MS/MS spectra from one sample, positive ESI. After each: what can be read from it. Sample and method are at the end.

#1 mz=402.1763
103.0390/257 C4H7O3+|215.1067/268 C14H15O2+|247.0967/271|257.1174/256 C16H17O3+|261.1125/260 C15H17O4+|275.0916/355 C15H15O5+|275.1277/259 C16H19O4+|285.1121/369 C17H17O4+|289.1069/254 C16H17O5+|303.0865/409 C16H15O6+|303.1229/617 C17H19O5+|321.0971/689 C16H17O7+|321.1337/571 C17H21O6+|331.1180/518 C18H19O6+|339.1074/486 C16H19O8+|339.1448/259 C17H23O7+|349.0916/631|349.1288/939 C18H21O7+|367.1021/1000|367.1399/837 C18H23O8+|385.1057/402|385.1501/278 C18H25O9+
What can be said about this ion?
Likely formula C18H24O9 ([M+NH4]+, ion C18H28NO9+). tR 3.2 min.

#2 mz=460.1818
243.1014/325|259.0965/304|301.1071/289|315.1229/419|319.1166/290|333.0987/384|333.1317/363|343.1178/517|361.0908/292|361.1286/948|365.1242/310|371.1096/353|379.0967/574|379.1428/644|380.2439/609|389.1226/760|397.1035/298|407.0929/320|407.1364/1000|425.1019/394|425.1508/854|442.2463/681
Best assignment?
The ion is C20H30NO11+. A better scan would help confirm this. tR 3.4 min.

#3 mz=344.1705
173.0961/195 C12H13O+|189.0906/221 C12H13O2+|203.1070/222 C13H15O2+|217.0861/275 C13H13O3+|217.1220/186 C14H17O2+|219.1017/196 C13H15O3+|231.1022/241 C14H15O3+|235.0966/291 C13H15O4+|245.0810/318 C14H13O4+|245.1176/407 C15H17O3+|249.1121/200 C14H17O4+|263.0917/535 C14H15O5+|263.1279/460 C15H19O4+|273.1121/249 C16H17O4+|281.1022/495 C14H17O6+|281.1385/180 C15H21O5+|291.0867/487|291.1227/711 C16H19O5+|309.0970/1000|309.1335/847 C16H21O6+|327.1076/577|327.1445/363 C16H23O7+
What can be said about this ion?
Likely formula C16H22O7 ([M+NH4]+, ion C16H26NO7+). tR 3.4 min.

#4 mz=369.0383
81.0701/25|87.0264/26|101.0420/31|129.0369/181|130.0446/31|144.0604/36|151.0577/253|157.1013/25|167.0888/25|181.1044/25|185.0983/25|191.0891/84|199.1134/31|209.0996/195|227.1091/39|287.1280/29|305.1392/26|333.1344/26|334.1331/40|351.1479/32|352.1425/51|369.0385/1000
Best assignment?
Low-mass fragments fit 157.1013 C12H13+, 81.0701 C6H9+. Candidate ion formulas, none certain: C16H18O4PS2+ 0.16. tR 4.2 min.

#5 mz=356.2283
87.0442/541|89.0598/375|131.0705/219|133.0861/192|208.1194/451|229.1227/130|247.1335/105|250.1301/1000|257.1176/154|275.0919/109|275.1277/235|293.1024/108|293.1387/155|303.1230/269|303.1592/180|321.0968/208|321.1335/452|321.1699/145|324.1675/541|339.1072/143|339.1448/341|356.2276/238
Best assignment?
The ion is C15H34NO8+. A better scan would help confirm this. Much of the strong signal is not assigned to this ion. tR 4.2 min.

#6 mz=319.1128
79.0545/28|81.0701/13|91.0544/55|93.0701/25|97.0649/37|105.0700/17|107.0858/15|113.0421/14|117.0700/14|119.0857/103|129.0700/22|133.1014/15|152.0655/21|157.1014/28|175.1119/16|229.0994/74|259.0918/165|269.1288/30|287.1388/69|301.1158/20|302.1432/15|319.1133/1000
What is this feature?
Mass differences fit C2H4O2 to 259.0918. Low-mass fragments fit 157.1014 C12H13+, 133.1014 C10H13+, 129.0700 C10H9+, 119.0857 C9H11+, 117.0700 C9H9+, 107.0858 C8H11+, 105.0700 C8H9+, 97.0649 C6H9O+, 93.0701 C7H9+, 91.0544 C7H7+, 81.0701 C6H9+, 79.0545 C6H7+. Often a marker: 91.0544 (benzyl or tropylium); isomers are possible. tR 4.4 min.

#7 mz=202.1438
79.0543/35|81.0701/85 C6H9+|90.0550/33|93.0700/90 C7H9+|95.0855/38|97.0649/45 C6H9O+|97.1013/66 C7H13+|107.0856/110 C8H11+|108.0890/37|111.1170/32|121.1013/395 C9H13+|125.0962/30|131.0856/45 C10H11+|138.1278/187 C9H16N+|139.1118/258 C9H15O+|142.1592/80|149.0963/131 C10H13O+|156.1385/119 C9H18NO+|166.1226/135 C10H16NO+|167.1068/266 C10H15O2+|184.1333/1000 C10H18NO2+|185.1173/105 C10H17O3+
What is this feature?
Tentatively 10-amino-10-oxodecanoic acid, NC(=O)CCCCCCCCC(=O)O (C10H19NO3, [M+H]+). tR 4.9 min.
Structure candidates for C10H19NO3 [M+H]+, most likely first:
  10-amino-10-oxodecanoic acid, NC(=O)CCCCCCCCC(=O)O (0.61)
  8-amino-3,6-dimethyl-8-oxooctanoic acid, CC(CCC(C)CC(=O)O)CC(N)=O (0.08)
  none of these (0.31)

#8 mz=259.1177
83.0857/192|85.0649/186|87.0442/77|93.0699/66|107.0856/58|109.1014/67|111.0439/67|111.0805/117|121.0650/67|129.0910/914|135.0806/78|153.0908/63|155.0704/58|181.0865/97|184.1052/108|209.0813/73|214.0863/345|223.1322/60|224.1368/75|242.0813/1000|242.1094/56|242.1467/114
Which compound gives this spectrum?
Likely formula C12H18O6 ([M+H]+, ion C12H19O6+). tR 4.9 min.

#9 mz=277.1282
87.0442/1000 C4H7O2+|94.0652/35|95.0857/45 C7H11+|97.0286/53 C5H5O2+|105.0548/191 C4H9O3+|111.0443/43 C6H7O2+|122.0601/215|129.0911/49 C7H13O2+|130.0945/57|138.0915/270|155.0705/133 C8H11O3+|157.1006/41|161.0960/36|171.1170/46|173.0809/57 C8H13O4+|199.1119/36|217.1214/54|231.0992/37|231.1369/75|245.1308/37|259.1353/63|260.1276/53
Which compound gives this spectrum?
Likely formula C12H20O7 ([M+H]+, ion C12H21O7+). tR 4.9 min.
Structure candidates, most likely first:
  3R-[3R-(3R-Hydroxybutyryloxy)-butyryloxy)buteric acid, CC(O)CC(=O)OC(C)CC(=O)OC(C)CC(=O)O as [M+H]+ (0.43)
  CC(O)CC(=O)OCC(O)C(O)COC(=O)CC(C)O as [M+H-H2O]+ (0.04)
  none of these (0.53)

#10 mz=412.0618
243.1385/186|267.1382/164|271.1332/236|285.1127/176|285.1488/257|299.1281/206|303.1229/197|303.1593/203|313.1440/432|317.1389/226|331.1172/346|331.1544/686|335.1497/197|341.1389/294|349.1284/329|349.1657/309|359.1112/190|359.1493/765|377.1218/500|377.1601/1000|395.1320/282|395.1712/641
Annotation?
Unassigned. tR 4.9 min.

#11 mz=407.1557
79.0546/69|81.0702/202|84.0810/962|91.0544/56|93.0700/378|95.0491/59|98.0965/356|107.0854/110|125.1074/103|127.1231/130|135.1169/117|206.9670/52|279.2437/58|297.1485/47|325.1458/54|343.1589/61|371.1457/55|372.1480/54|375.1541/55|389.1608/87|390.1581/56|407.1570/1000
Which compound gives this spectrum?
Low-mass fragments fit 135.1169 C10H15+, 127.1231 C7H15N2+, 125.1074 C7H13N2+, 107.0854 C8H11+, 98.0965 C6H12N+, 95.0491 C6H7O+, 93.0700 C7H9+, 91.0544 C7H7+, 84.0810 C5H10N+, 81.0702 C6H9+, 79.0546 C6H7+. Often a marker: 84.0810 (lysine or pipecolate immonium); isomers are possible. Candidate ion formulas, none certain: C21H28ClN2O2S+ 0.11. tR 5.0 min.

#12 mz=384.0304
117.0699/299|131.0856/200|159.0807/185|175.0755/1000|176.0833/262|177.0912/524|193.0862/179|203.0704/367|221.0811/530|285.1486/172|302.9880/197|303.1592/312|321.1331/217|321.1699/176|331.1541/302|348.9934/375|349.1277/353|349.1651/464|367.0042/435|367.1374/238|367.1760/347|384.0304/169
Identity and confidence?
Mass differences fit NH3 to 367.0042, H2O + NH3 to 348.9934. Low-mass fragments fit 131.0856 C10H11+, 117.0699 C9H9+. tR 5.5 min.

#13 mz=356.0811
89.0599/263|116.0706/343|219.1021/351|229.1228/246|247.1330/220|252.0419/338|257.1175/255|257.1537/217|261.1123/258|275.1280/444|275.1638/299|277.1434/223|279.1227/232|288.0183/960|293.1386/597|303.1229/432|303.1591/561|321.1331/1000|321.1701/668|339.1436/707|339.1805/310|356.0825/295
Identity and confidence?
Probably not a sample metabolite as such: calcium adduct ion, CaC11H24O8S+. tR 5.5 min.

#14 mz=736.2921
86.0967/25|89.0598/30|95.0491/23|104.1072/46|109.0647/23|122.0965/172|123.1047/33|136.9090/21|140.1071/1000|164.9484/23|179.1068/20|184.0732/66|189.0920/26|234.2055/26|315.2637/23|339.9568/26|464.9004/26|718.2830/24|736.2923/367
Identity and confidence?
Low-mass fragments fit 140.1071 C8H14NO+, 122.0965 C8H12N+. Candidate ion formulas, none certain: C34H46N3O15+ 0.29. tR 5.6 min.

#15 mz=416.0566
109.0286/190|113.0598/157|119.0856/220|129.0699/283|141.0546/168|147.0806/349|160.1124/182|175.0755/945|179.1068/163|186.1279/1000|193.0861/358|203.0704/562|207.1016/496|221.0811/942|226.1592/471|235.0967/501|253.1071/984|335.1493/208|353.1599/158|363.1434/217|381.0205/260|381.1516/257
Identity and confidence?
Mass differences fit H2O + NH3 to 381.0205. Low-mass fragments fit 160.1124 C11H14N+, 141.0546 C7H9O3+, 129.0699 C10H9+, 119.0856 C9H11+, 113.0598 C6H9O2+, 109.0286 C6H5O2+. Candidate ion formulas, none certain: C17H19ClNO7S+ 0.20. tR 5.8 min.

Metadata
Source given for the study: Ocean Environmental Samples
Mass spectrometer: Q Exactive
Method: Q Exactive LC-MS
Project: 220420 PlumesBlooms EnvMetabOrbi
Repository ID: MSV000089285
